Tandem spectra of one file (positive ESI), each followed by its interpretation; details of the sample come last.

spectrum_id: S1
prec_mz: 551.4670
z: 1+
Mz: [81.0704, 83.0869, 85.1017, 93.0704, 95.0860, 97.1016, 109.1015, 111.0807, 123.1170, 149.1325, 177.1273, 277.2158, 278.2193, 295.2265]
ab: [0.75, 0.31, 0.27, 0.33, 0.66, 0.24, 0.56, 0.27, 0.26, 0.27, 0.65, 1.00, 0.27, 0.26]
assignment: ["C6H9+", null, "C6H13+", "C7H9+", "C7H11+", "C7H13+", "C8H13+", "C7H11O+", "C9H15+", "C11H17+", "C12H17O+", null, null, "C18H31O3+"]
-> Tentative composition C34H63O5+. Estimated probability 0.68. Observed at 373 s.

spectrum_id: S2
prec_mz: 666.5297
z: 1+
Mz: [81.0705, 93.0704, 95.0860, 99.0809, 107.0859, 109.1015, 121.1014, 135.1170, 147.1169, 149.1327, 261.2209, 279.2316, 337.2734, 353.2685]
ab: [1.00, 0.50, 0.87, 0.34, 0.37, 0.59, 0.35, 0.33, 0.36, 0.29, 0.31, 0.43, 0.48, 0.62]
assignment: ["C6H9+", "C7H9+", "C7H11+", "C6H11O+", "C8H11+", "C8H13+", "C9H13+", "C10H15+", "C11H15+", "C11H17+", null, "C18H31O2+", "C21H37O3+", "C21H37O4+"]
-> Tentative composition C39H72NO7+. Another ion of the same compound would help confirm this. Estimated probability 0.64. Observed at 371 s.

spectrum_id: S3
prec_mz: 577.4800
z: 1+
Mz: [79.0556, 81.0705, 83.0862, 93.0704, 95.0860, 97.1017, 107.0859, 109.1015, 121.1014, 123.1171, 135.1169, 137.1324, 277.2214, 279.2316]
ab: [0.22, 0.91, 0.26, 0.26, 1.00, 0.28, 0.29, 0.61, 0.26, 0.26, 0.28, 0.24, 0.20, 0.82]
assignment: [null, "C6H9+", "C6H11+", "C7H9+", "C7H11+", "C7H13+", "C8H11+", "C8H13+", "C9H13+", "C9H15+", "C10H15+", "C10H17+", null, "C18H31O2+"]
-> Tentative composition C36H65O5+. Estimated probability 0.90. Observed at 386 s.

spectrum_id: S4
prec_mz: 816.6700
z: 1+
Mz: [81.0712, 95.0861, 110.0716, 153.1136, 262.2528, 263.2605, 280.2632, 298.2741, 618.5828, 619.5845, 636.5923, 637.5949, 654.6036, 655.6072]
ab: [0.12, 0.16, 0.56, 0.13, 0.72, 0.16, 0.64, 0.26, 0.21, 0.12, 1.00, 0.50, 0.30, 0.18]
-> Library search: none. No formula scored well. Low-mass fragments fit 153.1136 C7H13N4+, 110.0716 C5H8N3+, 95.0861 C7H11+. Often a marker: 110.0716 (histidine immonium); isomers are possible. Observed at 364 s.

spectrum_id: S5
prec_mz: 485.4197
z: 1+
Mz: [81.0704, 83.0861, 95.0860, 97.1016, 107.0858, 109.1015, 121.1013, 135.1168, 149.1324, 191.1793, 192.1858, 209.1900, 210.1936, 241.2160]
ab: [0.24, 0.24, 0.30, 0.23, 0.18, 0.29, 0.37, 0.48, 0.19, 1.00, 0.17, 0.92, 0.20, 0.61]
assignment: ["C6H9+", "C6H11+", "C7H11+", "C7H13+", "C8H11+", "C8H13+", "C9H13+", "C10H15+", "C11H17+", "C14H23+", null, "C14H25O+", null, "C15H29O2+"]
-> Likely formula C29H56O5 ([M+H]+, ion C29H57O5+). Estimated probability 0.71. Observed at 372 s.
Chance of each structure for C29H56O5 [M+H]+: CCCCCCCCCCCC(O)CC(=O)OC(CCCCCCCCCCC)CC(=O)OC (in silico) 11%; something else 89%

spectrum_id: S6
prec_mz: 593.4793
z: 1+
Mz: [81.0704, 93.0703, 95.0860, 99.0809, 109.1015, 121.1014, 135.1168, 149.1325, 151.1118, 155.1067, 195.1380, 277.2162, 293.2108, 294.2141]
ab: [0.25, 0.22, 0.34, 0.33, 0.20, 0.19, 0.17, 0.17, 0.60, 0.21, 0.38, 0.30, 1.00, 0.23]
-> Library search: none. Ranked ion formulas (unconfirmed): C36H65O6+ 0.19. Low-mass fragments fit 149.1325 C11H17+, 135.1168 C10H15+, 121.1014 C9H13+, 109.1015 C8H13+, 99.0809 C6H11O+, 95.0860 C7H11+, 93.0703 C7H9+, 81.0704 C6H9+. Observed at 373 s.

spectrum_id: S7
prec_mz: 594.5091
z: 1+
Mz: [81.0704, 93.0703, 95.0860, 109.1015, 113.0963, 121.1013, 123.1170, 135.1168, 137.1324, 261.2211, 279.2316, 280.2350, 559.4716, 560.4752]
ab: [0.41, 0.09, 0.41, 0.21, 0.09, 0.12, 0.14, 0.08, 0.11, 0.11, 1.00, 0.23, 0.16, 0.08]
assignment: ["C6H9+", "C7H9+", "C7H11+", "C8H13+", "C7H13O+", "C9H13+", "C9H15+", "C10H15+", "C10H17+", "C18H29O+", "C18H31O2+", null, "C36H63O4+", null]
-> Tentative composition C36H68NO5+. Estimated probability 0.51. Observed at 380 s.

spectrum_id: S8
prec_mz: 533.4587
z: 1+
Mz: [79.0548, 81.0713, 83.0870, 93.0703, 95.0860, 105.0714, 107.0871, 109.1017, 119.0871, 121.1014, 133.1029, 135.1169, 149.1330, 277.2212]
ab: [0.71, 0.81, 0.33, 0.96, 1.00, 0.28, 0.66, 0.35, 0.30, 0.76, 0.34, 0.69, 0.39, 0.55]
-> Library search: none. No formula scored well. Low-mass fragments fit 149.1330 C11H17+, 135.1169 C10H15+, 121.1014 C9H13+, 109.1017 C8H13+, 95.0860 C7H11+, 93.0703 C7H9+, 79.0548 C6H7+. Observed at 386 s.

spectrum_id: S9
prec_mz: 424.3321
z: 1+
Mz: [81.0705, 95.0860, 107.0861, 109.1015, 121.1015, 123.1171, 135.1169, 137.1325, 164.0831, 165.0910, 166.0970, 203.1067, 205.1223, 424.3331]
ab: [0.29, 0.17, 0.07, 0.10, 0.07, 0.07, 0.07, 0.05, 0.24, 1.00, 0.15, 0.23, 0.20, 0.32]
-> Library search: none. No formula scored well. Low-mass fragments fit 137.1325 C10H17+, 135.1169 C10H15+, 123.1171 C9H15+, 121.1015 C9H13+, 109.1015 C8H13+, 107.0861 C8H11+, 95.0860 C7H11+, 81.0705 C6H9+. Observed at 375 s.

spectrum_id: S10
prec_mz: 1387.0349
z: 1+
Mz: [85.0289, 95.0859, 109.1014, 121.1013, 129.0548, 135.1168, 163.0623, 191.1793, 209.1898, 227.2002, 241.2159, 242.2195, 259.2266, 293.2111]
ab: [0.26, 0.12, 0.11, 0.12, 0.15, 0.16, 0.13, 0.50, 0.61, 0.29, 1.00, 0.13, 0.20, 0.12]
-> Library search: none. No formula scored well. Low-mass fragments fit 135.1168 C10H15+, 129.0548 C6H9O3+, 121.1013 C9H13+, 109.1014 C8H13+, 95.0859 C7H11+, 85.0289 C4H5O2+. Observed at 373 s.

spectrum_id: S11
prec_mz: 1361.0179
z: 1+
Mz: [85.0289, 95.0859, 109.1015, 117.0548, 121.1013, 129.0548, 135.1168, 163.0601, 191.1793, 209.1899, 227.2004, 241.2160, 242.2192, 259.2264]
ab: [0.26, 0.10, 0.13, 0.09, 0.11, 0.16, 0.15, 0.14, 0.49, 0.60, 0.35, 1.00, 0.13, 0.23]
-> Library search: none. No formula scored well. Low-mass fragments fit 135.1168 C10H15+, 129.0548 C6H9O3+, 121.1013 C9H13+, 117.0548 C5H9O3+, 109.1015 C8H13+, 95.0859 C7H11+, 85.0289 C4H5O2+. Observed at 372 s.

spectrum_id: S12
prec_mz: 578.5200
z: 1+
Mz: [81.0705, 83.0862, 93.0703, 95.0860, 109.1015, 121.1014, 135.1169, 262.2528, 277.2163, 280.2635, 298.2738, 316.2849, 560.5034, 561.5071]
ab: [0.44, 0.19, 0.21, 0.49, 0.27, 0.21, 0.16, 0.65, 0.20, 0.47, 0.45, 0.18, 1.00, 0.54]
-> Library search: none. No formula scored well. Low-mass fragments fit 135.1169 C10H15+, 121.1014 C9H13+, 109.1015 C8H13+, 95.0860 C7H11+, 93.0703 C7H9+, 83.0862 C6H11+, 81.0705 C6H9+. Observed at 389 s.

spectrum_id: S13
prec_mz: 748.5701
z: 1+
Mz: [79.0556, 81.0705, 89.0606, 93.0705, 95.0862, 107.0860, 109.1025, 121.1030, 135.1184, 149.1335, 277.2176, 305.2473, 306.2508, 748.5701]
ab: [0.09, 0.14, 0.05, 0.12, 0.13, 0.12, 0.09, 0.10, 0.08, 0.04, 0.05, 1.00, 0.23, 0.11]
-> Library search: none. No formula scored well. Low-mass fragments fit 107.0860 C8H11+, 95.0862 C7H11+, 93.0705 C7H9+, 81.0705 C6H9+. Observed at 390 s.

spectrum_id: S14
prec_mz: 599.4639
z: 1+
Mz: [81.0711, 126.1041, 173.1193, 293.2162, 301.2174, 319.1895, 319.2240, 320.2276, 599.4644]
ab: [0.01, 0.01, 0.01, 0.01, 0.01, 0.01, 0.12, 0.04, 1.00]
assignment: ["C6H9+", null, null, null, "C20H29O2+", "C17H28NaO4+", "C18H32NaO3+", null, "precursor"]
-> Likely formula C36H64O5 ([M+Na]+, ion C36H64NaO5+). Estimated probability 0.75. Observed at 381 s.

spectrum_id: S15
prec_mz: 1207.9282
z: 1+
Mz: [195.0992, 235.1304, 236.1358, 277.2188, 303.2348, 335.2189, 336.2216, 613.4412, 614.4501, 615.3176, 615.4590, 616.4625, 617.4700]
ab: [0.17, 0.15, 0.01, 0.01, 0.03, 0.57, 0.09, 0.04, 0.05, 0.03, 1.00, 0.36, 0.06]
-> Composition C72H128NaO12+; not identified further. Another ion of the same compound would help confirm this. Some main peaks are unassigned, so the spectrum may be mixed. Observed at 368 s.

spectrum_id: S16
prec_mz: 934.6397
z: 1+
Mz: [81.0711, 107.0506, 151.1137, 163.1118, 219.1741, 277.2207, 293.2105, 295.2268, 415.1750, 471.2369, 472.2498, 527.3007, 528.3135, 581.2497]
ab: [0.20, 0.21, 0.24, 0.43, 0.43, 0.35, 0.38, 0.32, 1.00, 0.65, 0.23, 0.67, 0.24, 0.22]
assignment: [null, null, null, "C11H15O+", "C15H23O+", null, null, "C18H31O3+", "C23H27O7+", null, "C30H34NO4+", "C31H43O7+", "C34H42NO4+", null]
-> Tentative composition C56H88NO10+. This scan alone may not settle the call. Estimated probability 0.77. Observed at 366 s.

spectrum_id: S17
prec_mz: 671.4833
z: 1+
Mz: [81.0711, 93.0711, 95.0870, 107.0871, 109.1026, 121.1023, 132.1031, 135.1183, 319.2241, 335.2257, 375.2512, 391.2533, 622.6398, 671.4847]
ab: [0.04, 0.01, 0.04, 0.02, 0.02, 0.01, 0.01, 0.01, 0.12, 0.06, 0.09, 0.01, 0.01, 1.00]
assignment: ["C6H9+", "C7H9+", null, null, null, "C9H13+", null, null, "C18H32NaO3+", null, "C21H36NaO4+", null, null, "precursor"]
-> Tentative composition C39H68NaO7+. Observed at 374 s.

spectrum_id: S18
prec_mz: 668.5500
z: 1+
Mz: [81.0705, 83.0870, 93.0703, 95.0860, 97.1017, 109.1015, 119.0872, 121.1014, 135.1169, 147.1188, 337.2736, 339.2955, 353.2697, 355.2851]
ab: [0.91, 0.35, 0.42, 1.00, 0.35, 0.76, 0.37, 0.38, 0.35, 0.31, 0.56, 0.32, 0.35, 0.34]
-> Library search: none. No formula scored well. Low-mass fragments fit 135.1169 C10H15+, 121.1014 C9H13+, 109.1015 C8H13+, 97.1017 C7H13+, 95.0860 C7H11+, 93.0703 C7H9+, 81.0705 C6H9+. Observed at 383 s.

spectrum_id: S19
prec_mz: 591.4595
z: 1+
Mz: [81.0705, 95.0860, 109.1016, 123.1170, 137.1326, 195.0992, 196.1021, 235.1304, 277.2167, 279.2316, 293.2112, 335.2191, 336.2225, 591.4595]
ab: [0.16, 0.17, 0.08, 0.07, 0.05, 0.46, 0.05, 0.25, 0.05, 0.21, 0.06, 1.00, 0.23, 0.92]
assignment: ["C6H9+", "C7H11+", "C8H13+", "C9H15+", "C10H17+", "C9H16NaO3+", null, "C12H20NaO3+", "C18H29O2+", "C18H31O2+", "C18H29O3+", "C18H32NaO4+", null, "precursor"]
-> Tentative composition C34H64NaO6+. Estimated probability 0.59. Observed at 382 s.

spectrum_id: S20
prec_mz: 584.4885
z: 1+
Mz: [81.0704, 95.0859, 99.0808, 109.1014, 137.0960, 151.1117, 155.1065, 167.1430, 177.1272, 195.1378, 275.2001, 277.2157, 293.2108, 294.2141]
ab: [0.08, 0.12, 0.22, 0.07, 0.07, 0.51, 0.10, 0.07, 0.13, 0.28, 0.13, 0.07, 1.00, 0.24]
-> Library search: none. No formula scored well. Low-mass fragments fit 109.1014 C8H13+, 99.0808 C6H11O+, 95.0859 C7H11+, 81.0704 C6H9+. Observed at 371 s.

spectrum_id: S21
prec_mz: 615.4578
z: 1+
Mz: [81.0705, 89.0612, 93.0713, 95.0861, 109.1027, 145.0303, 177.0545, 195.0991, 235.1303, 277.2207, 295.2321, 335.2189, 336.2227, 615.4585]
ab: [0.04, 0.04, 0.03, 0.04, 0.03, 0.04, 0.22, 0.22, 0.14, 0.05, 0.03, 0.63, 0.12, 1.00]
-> Likely formula C36H64O6 ([M+Na]+, ion C36H64NaO6+). Observed at 370 s.

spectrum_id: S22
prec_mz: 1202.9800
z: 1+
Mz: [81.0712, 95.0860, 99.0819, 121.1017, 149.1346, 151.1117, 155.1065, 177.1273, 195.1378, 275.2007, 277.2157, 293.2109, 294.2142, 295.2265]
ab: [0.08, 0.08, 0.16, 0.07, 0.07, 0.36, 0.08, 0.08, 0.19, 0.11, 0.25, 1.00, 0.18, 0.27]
assignment: [null, "C7H11+", null, "C9H13+", null, "C10H15O+", "C9H15O2+", "C12H17O+", "C12H19O2+", "C18H27O2+", null, "C18H29O3+", null, "C18H31O3+"]
-> Tentative composition C72H132NO12+. Observed at 374 s.

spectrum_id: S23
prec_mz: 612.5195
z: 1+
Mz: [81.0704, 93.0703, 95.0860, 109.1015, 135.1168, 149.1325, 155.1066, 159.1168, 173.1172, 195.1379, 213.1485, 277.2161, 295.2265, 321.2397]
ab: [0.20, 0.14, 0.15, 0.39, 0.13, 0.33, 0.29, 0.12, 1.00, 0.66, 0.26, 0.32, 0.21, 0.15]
assignment: ["C6H9+", "C7H9+", "C7H11+", "C8H13+", "C10H15+", "C11H17+", "C9H15O2+", "C12H15+", "C9H17O3+", "C12H19O2+", "C12H21O3+", "C18H29O2+", "C18H31O3+", null]
-> Tentative composition C36H70NO6+. Estimated probability 0.65. Observed at 381 s.

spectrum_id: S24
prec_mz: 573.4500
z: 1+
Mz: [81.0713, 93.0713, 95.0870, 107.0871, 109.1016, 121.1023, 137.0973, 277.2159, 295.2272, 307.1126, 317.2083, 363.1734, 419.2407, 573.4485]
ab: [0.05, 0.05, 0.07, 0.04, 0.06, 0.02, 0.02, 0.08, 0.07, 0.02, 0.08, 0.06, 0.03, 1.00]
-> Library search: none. No formula scored well. Low-mass fragments fit 109.1016 C8H13+. Observed at 386 s.

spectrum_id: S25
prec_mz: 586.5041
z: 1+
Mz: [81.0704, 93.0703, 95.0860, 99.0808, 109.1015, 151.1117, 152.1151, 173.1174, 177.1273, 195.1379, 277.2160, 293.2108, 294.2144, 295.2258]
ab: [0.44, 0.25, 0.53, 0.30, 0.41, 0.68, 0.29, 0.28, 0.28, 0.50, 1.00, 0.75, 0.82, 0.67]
assignment: ["C6H9+", "C7H9+", "C7H11+", "C6H11O+", "C8H13+", "C10H15O+", null, "C9H17O3+", "C12H17O+", "C12H19O2+", "C18H29O2+", null, null, null]
-> Likely formula C34H64O6 ([M+NH4]+, ion C34H68NO6+). This scan alone may not settle the call. Estimated probability 0.85. Observed at 371 s.

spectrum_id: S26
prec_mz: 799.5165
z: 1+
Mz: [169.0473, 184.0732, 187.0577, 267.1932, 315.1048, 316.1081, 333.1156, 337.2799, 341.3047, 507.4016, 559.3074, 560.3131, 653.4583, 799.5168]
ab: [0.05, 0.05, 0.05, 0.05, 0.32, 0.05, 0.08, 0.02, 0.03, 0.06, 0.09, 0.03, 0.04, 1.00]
assignment: ["C6H10NaO4+", "C9H12O4+•", "C6H12NaO5+", "C14H28NaO3+", "C12H20NaO8+", null, "C12H22NaO9+", null, "C21H41O3+", "C29H56NaO5+", null, null, null, "precursor"]
-> Tentative composition C41H76NaO13+. Estimated probability 0.68. Observed at 371 s.

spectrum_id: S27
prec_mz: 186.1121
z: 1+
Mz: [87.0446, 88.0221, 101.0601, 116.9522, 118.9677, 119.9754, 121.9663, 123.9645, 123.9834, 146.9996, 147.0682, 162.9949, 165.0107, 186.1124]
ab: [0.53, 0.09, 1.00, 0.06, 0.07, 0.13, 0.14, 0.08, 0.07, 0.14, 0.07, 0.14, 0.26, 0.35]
assignment: ["C4H7O2+", null, "C5H9O2+", null, null, null, null, null, null, null, null, null, null, "precursor"]
-> Composition C9H16NO3+; not identified further. This scan alone may not settle the call. Estimated probability 0.97. Observed at 370 s.

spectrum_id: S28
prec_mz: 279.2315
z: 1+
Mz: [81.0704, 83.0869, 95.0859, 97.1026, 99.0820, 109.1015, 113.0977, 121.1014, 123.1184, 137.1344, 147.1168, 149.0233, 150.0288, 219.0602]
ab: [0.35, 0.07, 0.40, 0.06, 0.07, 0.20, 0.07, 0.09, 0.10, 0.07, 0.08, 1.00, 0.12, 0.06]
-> Composition C18H31O2+; not identified further. This scan alone may not settle the call. Observed at 379 s.

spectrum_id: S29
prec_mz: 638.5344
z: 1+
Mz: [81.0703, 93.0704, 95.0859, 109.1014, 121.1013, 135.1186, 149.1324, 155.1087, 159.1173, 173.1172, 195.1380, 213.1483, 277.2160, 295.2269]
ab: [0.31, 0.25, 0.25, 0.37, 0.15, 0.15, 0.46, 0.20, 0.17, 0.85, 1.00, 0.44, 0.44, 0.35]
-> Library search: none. Ranked ion formulas (unconfirmed): C38H72NO6+ 0.76. Assuming C38H72NO6+: fragment formulas: 295.2269 C18H31O3+, 277.2160 C18H29O2+, 213.1483 C12H21O3+, 195.1380 C12H19O2+, 173.1172 C9H17O3+, 159.1173 C12H15+, 149.1324 C11H17+, 121.1013 C9H13+, 109.1014 C8H13+, 95.0859 C7H11+, 93.0704 C7H9+, 81.0703 C6H9+. Observed at 367 s.

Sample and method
Organism: Zea mays
Mass spectrometer: Q-Exactive
Method: Q-Exactive LC-MS/MS
Title: 3D-Maize I
Repository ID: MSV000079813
